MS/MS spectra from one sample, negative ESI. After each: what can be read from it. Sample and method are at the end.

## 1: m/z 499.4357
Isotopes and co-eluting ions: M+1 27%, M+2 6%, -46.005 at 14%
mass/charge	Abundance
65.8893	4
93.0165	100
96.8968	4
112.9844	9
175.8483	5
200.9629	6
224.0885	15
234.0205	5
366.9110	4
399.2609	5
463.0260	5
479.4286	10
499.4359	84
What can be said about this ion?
Composition C30H59O5-; not identified further. This ion alone may not settle the call. Much of the strong signal is not assigned to this ion. Eluted at 1170 s. Energy setting: 30.

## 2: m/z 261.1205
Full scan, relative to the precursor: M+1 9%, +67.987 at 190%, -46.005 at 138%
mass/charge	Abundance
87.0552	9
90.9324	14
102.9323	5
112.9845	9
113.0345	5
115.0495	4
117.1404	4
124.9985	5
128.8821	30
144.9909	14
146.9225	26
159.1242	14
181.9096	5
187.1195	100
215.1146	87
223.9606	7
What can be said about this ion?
Ion formula probably C9H17N4O5-. Estimated probability 0.71. Eluted at 1170 s. Energy setting: 30.
Peak formulas, by exact mass: m/z 215.1146 C8H15N4O3- loss of CH2O2; m/z 187.1195 C7H15N4O2- loss of C2H2O3; m/z 159.1242 C6H15N4O- loss of C3H2O4; m/z 124.9985 C4HN2O3- loss of C5H16N2O2; m/z 117.1404 C6H17N2- loss of C3N2O5; m/z 113.0345 C4H5N2O2- loss of C5H12N2O3

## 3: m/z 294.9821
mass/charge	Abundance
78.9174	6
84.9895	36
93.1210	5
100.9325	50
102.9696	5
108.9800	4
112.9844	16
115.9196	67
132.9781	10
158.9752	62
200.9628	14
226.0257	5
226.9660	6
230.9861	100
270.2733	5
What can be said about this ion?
Likely inorganic or metal-containing ion. Estimated probability 0.80. The spectrum may be mixed. Eluted at 1170 s. Energy setting: 30.

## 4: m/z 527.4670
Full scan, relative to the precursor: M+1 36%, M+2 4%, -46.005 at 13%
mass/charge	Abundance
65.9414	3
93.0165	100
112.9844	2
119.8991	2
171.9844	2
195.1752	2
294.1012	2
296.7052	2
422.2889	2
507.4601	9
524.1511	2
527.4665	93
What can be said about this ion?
Ion formula probably C32H63O5-. This ion alone may not settle the call. Much of the strong signal is not assigned to this ion. Eluted at 1170 s. Energy setting: 30.

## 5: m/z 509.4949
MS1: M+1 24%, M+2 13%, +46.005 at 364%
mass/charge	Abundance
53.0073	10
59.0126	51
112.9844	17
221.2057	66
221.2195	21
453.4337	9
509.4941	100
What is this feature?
Ion formula probably C33H65O3-. A better scan would help confirm this. Eluted at 1170 s. Energy setting: 30.

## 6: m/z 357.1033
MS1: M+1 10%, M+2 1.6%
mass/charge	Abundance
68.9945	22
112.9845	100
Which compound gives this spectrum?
Ion formula probably C11H18N4NaO8-. This ion alone may not settle the call. Estimated probability 0.53. Eluted at 1171 s. Energy setting: 30.
Peak formulas, by exact mass: m/z 112.9845 C2H2NaO4-

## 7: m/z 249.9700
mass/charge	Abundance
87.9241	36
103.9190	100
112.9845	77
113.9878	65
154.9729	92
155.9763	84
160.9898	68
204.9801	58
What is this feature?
Likely inorganic or metal-containing ion. Estimated probability 0.80. The spectrum may be mixed. Eluted at 1171 s. Energy setting: 30.

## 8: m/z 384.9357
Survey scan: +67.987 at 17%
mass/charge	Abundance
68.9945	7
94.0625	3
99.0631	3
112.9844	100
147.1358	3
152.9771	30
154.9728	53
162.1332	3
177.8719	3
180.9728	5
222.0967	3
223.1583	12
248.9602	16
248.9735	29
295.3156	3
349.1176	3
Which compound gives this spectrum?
Likely inorganic or metal-containing ion. Estimated probability 0.80. Eluted at 1171 s. Energy setting: 30.

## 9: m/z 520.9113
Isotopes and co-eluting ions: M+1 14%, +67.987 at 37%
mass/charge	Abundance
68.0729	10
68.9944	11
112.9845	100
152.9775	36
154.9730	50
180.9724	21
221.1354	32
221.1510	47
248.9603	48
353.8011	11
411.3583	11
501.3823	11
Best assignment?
Likely inorganic or metal-containing ion. Estimated probability 0.80. Eluted at 1171 s. Energy setting: 30.

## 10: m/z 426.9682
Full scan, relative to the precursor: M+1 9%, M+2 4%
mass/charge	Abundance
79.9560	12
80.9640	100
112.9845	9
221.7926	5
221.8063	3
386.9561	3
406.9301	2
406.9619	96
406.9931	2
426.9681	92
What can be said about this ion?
Likely inorganic or metal-containing ion. Estimated probability 0.80. Eluted at 1172 s. Energy setting: 30.

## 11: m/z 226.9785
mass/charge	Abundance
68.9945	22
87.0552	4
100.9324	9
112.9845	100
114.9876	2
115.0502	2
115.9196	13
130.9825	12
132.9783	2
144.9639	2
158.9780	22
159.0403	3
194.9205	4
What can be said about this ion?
Likely inorganic or metal-containing ion. Estimated probability 0.80. Eluted at 1172 s. Energy setting: 30.

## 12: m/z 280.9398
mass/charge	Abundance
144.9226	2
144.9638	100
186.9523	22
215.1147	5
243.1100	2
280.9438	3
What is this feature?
Likely inorganic or metal-containing ion. Estimated probability 0.80. The spectrum may be mixed. Eluted at 1172 s. Energy setting: 30.

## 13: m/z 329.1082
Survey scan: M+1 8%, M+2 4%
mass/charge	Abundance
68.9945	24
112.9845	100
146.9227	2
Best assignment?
C10H16F3N4O5-; most likely C8H16N4O3 as [M+CF3COO]-. No structure assigned. This ion alone may not settle the call. Estimated probability 0.83. Eluted at 1172 s. Energy setting: 30.
Peak formulas, by exact mass: m/z 112.9845 C2F3O2-

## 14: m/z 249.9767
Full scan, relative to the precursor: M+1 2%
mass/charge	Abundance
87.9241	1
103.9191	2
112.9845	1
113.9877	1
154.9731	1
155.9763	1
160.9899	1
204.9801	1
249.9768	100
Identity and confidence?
Likely inorganic or metal-containing ion. Estimated probability 0.80. Eluted at 1172 s. Energy setting: 30.

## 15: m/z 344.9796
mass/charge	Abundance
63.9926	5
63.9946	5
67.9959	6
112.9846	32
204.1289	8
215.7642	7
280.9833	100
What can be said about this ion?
Likely inorganic or metal-containing ion. Estimated probability 0.65. Eluted at 1173 s. Energy setting: 30.

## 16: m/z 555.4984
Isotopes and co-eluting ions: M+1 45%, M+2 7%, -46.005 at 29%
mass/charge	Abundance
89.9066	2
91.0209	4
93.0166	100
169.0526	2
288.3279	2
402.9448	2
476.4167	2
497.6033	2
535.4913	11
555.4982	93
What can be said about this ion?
Ion formula probably C34H67O5-. This ion alone may not settle the call. Much of the strong signal is not assigned to this ion. Eluted at 1173 s. Energy setting: 30.

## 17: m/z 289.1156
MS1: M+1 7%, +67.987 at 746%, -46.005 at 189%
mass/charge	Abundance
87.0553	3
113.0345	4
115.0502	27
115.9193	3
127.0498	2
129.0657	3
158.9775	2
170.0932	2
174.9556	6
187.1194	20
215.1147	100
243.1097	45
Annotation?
Ion formula probably C10H17N4O6-. Estimated probability 0.72. Eluted at 1173 s. Energy setting: 30.
Peak formulas, by exact mass: m/z 243.1097 C9H15N4O4- loss of CH2O2; m/z 215.1147 C8H15N4O3- loss of C2H2O3; m/z 187.1194 C7H15N4O2- loss of C3H2O4; m/z 115.0502 C4H7N2O2- loss of C6H10N2O4; m/z 113.0345 C4H5N2O2- loss of C6H12N2O4

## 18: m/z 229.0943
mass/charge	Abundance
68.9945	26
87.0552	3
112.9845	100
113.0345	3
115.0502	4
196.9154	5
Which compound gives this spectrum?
Ion formula probably C8H13N4O4-. This ion alone may not settle the call. Much of the strong signal is not assigned to this ion. The spectrum may be mixed. Eluted at 1173 s. Energy setting: 30.

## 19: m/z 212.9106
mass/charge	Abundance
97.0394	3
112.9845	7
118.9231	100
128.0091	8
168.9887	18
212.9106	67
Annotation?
Likely inorganic or metal-containing ion. Estimated probability 0.80. Eluted at 1174 s. Energy setting: 30.

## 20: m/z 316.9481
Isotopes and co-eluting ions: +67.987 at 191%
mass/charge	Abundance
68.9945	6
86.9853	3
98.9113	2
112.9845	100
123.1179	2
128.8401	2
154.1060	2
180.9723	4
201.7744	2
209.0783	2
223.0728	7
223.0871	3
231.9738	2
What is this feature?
Likely inorganic or metal-containing ion. Estimated probability 0.80. Eluted at 1174 s. Energy setting: 30.

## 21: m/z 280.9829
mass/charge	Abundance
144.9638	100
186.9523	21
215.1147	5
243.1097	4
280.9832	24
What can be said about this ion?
Likely inorganic or metal-containing ion. Estimated probability 0.80. The spectrum may be mixed. Eluted at 1174 s. Energy setting: 30.

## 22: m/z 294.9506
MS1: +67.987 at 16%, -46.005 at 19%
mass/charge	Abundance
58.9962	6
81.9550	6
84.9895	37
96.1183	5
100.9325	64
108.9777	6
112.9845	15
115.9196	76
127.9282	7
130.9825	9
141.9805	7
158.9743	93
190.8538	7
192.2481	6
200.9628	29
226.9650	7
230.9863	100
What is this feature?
Likely inorganic or metal-containing ion. Estimated probability 0.80. Eluted at 1175 s. Energy setting: 30.

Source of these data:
Instrument: Thermo Q Exactive HF-X Orbitrap
Method: reversed phase C30, polarity switching
Run type: pooled QC
Sample metadata: chromatography: Reversed phase; Thermo Accucore C30 (150 x 2.1 mm, 2.6 µm); sample source: Plasma VLDL Fraction; sec fraction: QC Pool
Project: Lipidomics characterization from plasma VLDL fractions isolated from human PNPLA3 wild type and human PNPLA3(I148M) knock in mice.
